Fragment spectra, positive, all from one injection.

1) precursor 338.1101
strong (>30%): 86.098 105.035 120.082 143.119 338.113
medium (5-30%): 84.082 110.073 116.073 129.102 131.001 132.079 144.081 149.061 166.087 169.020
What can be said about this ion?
Low-mass fragments fit 144.081 C10H10N+, 120.082 C8H10N+, 86.098 C5H12N+, 84.082 C5H10N+. Often a marker: 120.082 (phenylalanine immonium), 86.098 (leucine or isoleucine immonium), 84.082 (lysine or pipecolate immonium); isomers are possible. No confident formula. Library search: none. Elutes at 201 s.

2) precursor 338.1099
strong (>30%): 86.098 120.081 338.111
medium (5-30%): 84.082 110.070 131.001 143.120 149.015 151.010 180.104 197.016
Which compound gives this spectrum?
Low-mass fragments fit 120.081 C8H10N+, 86.098 C5H12N+, 84.082 C5H10N+. Often a marker: 120.081 (phenylalanine immonium), 86.098 (leucine or isoleucine immonium), 84.082 (lysine or pipecolate immonium); isomers are possible. Candidate ion formulas, none certain: C16H21ClN3OS+ (score 0.22, explains 93%). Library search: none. Elutes at 202 s.

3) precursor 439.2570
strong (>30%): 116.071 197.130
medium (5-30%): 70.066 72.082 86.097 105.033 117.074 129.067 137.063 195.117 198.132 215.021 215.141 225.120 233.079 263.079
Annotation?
C21H35N4O6+; most likely C21H34N4O6 as [M+H]+. No structure assigned. A better scan would help confirm this. Estimated probability 0.84. Elutes at 206 s.
Fragment ions: m/z 233.079 C8H13N2O6+; m/z 225.120 C6H17N4O5+; m/z 215.141 C10H19N2O3+; m/z 197.130 C10H17N2O2+; m/z 195.117 C15H15+; m/z 129.067 C5H9N2O2+; m/z 116.071 C5H10NO2+; m/z 105.033 C7H5O+; m/z 86.097 C5H12N+; m/z 72.082 C4H10N+; m/z 70.066 C4H8N+

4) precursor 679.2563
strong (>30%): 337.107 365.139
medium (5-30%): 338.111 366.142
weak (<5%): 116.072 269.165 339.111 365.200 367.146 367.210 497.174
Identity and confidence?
Tentative composition C38H40NaO10+. Another ion of the same compound would help confirm this. Estimated probability 0.84. Elutes at 208 s.

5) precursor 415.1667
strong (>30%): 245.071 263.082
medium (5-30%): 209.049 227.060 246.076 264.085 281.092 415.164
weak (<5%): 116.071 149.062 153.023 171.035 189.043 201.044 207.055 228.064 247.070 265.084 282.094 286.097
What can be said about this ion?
Tentative composition C30H23O2+. May be an in-source fragment. Much of the strong signal is not assigned to this ion. Elutes at 211 s.

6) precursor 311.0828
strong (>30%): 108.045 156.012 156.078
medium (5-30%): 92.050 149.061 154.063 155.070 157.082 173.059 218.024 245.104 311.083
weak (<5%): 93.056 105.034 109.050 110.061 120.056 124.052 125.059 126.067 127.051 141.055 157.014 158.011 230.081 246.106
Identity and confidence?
[M+H]+ of C12H14N4O4S, probably Sulfadimethoxine, COc1cc(NS(=O)(=O)c2ccc(N)cc2)nc(OC)n1. Estimated probability 0.79. Elutes at 230 s.
Candidates for C12H14N4O4S [M+H]+, with the chance of each: Sulfadimethoxine, COc1cc(NS(=O)(=O)c2ccc(N)cc2)nc(OC)n1: 0.79; sulphamoprine, COc1cc(OC)nc(NS(=O)(=O)c2ccc(N)cc2)n1: 0.09; Sulfadoxine, COc1ncnc(NS(=O)(=O)c2ccc(N)cc2)c1OC: 0.05; not listed: 0.07
Fragment ions: m/z 311.083 precursor; m/z 245.104 C12H13N4O2+ (H2O2S lost); m/z 218.024 C6H8N3O4S+ (piece *S(=O)(=O)Nc1cc(OC)nc(OC)n1); m/z 156.078 C6H10N3O2+ (piece *Nc1cc(OC)nc(OC)n1); m/z 156.012 C6H6NO2S+ (piece *S(=O)(=O)c1ccc(N)cc1); m/z 155.070 C8H11O3+ (C4H4N4OS lost); m/z 154.063 C6H8N3O2+ (piece *Nc1cc(OC)nc(OC)n1); m/z 149.061 C9H9O2+ (C3H6N4O2S lost); m/z 108.045 C6H6NO+; m/z 92.050 C6H6N+ (piece *c1ccc(N)cc1)

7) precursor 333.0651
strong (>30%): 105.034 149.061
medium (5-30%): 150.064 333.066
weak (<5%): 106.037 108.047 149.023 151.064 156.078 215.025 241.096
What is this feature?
[M+Na]+ of C12H14N4O4S, probably Sulfadimethoxine, COc1cc(NS(=O)(=O)c2ccc(N)cc2)nc(OC)n1. Class: Benzene and substituted derivatives. Another ion of the same compound would help confirm this. Estimated probability 0.74. Elutes at 232 s.
Fragment ions: m/z 333.066 precursor; m/z 149.061 C9H9O2+ (C3H5N4NaO2S lost); m/z 105.034 C7H5O+

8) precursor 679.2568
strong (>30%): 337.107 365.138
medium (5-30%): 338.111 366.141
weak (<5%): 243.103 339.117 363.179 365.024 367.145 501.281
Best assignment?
Candidate ion formulas, none certain: C28H43N2O17+ (score 0.09, explains 100%). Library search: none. Elutes at 238 s.

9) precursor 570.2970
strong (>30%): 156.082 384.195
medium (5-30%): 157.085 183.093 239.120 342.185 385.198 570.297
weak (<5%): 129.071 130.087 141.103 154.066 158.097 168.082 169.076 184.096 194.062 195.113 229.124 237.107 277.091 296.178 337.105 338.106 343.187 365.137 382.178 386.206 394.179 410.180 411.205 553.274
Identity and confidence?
Tentative composition C29H40N5O7+. Estimated probability 0.60. Elutes at 243 s.
Fragment ions: m/z 570.297 precursor; m/z 239.120 C15H15N2O+; m/z 183.093 C12H11N2+; m/z 156.082 C11H10N+

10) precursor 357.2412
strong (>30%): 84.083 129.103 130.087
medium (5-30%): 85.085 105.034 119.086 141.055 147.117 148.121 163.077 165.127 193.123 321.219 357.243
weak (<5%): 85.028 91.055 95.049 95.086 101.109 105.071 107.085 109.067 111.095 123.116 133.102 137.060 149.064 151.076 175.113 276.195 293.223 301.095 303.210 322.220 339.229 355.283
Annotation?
C18H33N2O5+; most likely C18H32N2O5 as [M+H]+. No structure assigned. Class: Carboxylic acids and derivatives. Estimated probability 0.96. Elutes at 248 s.
Fragment ions: m/z 357.243 precursor; m/z 321.219 C18H29N2O3+ (2 H2O lost); m/z 193.123 C12H17O2+ (C6H16N2O3 lost); m/z 165.127 C11H17O+ (C7H16N2O4 lost); m/z 163.077 C10H11O2+ (C8H22N2O3 lost); m/z 147.117 C11H15+; m/z 141.055 C7H9O3+; m/z 137.060 C8H9O2+; m/z 130.087 C6H12NO2+; m/z 129.103 C6H13N2O+; m/z 119.086 C9H11+; m/z 105.071 C8H9+; m/z 105.034 C7H5O+

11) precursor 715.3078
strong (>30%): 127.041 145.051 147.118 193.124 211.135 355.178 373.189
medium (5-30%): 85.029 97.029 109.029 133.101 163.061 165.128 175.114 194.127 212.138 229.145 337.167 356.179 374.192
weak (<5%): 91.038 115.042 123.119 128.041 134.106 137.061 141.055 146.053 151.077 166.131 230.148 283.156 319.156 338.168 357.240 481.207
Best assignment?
Low-mass fragments fit 147.118 C11H15+, 85.029 C4H5O2+. No confident formula. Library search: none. Elutes at 255 s.

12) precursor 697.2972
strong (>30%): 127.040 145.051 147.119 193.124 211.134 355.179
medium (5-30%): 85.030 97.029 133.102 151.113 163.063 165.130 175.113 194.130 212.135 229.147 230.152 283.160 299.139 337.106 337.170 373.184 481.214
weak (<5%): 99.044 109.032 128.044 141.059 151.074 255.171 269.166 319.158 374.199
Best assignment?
Tentative composition C30H49O18+. Estimated probability 0.50. Elutes at 256 s.
Fragment ions: m/z 481.214 C17H37O15+; m/z 355.179 C18H27O7+; m/z 229.147 C12H21O4+; m/z 211.134 C12H19O3+; m/z 193.124 C12H17O2+; m/z 175.113 C12H15O+; m/z 151.113 C10H15O+; m/z 147.119 C11H15+; m/z 145.051 C6H9O4+; m/z 133.102 C10H13+; m/z 127.040 C6H7O3+; m/z 97.029 C5H5O2+; m/z 85.030 C4H5O2+

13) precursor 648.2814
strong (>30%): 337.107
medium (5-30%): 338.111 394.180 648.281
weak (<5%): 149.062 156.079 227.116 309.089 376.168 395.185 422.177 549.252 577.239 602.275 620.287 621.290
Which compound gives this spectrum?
Candidate ion formulas, none certain: C29H47NO13P+ (score 0.08, explains 96%). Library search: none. Elutes at 262 s.

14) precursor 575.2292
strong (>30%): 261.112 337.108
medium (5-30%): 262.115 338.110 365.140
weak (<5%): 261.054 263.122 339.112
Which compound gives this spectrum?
Tentative composition C31H36NaO9+. Estimated probability 0.60. Elutes at 273 s.

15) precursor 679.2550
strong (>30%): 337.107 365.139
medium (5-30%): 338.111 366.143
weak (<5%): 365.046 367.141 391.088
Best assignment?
Candidate ion formulas, none certain: C40H39O10+ (score 0.19, explains 96%). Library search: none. Elutes at 273 s.

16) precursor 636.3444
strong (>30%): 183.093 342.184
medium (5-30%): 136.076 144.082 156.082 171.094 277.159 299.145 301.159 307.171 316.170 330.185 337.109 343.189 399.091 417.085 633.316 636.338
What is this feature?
Low-mass fragments fit 156.082 C11H10N+, 144.082 C10H10N+. No confident formula. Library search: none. Elutes at 276 s.

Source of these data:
Source: Homo sapiens
MS platform: maXis
Study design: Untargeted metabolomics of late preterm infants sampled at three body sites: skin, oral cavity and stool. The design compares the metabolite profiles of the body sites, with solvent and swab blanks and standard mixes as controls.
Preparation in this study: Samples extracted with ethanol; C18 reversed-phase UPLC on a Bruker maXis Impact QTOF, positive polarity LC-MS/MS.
Material: feces
Method: C18 RP-UPLC maXis Impact positive mode
Clinical group: healthy late preterm infant
